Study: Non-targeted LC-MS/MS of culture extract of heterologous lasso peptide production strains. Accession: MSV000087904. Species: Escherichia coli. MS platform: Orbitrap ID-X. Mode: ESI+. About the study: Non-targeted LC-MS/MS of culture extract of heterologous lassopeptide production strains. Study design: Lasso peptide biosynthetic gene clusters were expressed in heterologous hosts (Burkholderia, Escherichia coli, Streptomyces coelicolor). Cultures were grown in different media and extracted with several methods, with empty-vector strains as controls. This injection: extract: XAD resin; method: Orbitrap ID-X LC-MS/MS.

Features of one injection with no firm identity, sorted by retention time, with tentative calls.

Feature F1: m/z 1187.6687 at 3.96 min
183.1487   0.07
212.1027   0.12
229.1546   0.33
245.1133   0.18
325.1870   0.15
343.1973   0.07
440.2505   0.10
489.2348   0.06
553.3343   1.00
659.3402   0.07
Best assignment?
Ion formula probably C54H92N12NaO16+. Another ion of the same compound would help confirm this. Some main peaks are unassigned, so the spectrum may be mixed.

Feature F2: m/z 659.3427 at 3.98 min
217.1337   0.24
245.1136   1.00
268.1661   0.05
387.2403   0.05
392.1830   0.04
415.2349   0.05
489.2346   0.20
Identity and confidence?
Likely CC(NC(=O)C(N)C(C)C)C(=O)N1CCCC1C(=O)NC(Cc1ccccc1)C(=O)N1CCCC1C(=O)NC(CCC(=O)O)C(=O)O or a close isomer (C32H46N6O9, [M+H]+). Class: Carboxylic acids and derivatives. Confidence 0.79.
Possible structures for C32H46N6O9 [M+H]+ (probability): CC(NC(=O)C(N)C(C)C)C(=O)N1CCCC1C(=O)NC(Cc1ccccc1)C(=O)N1CCCC1C(=O)NC(CCC(=O)O)C(=O)O, p=0.79 | none of these, p=0.21
Annotated peaks: m/z 217.1337 C13H17N2O+ | m/z 268.1661 C13H22N3O3+ | m/z 387.2403 C21H31N4O3+ | m/z 415.2349 C22H31N4O4+ | m/z 489.2346 C24H33N4O7+

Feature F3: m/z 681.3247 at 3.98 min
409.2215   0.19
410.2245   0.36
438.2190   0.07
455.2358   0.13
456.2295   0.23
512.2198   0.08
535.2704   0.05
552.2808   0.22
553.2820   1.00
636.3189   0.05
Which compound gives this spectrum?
C32H46N6NaO9+; most likely C32H46N6O9 as [M+Na]+. No structure assigned. A better scan would help confirm this. Confidence 0.86.
Possible structures for C32H46N6O9 [M+Na]+ (probability): CC(NC(=O)C(N)C(C)C)C(=O)N1CCCC1C(=O)NC(Cc1ccccc1)C(=O)N1CCCC1C(=O)NC(CCC(=O)O)C(=O)O, p=0.28 | none of these, p=0.72
Annotated peaks: m/z 455.2358 C20H36N2NaO8+ | m/z 512.2198 C30H30N3O5+
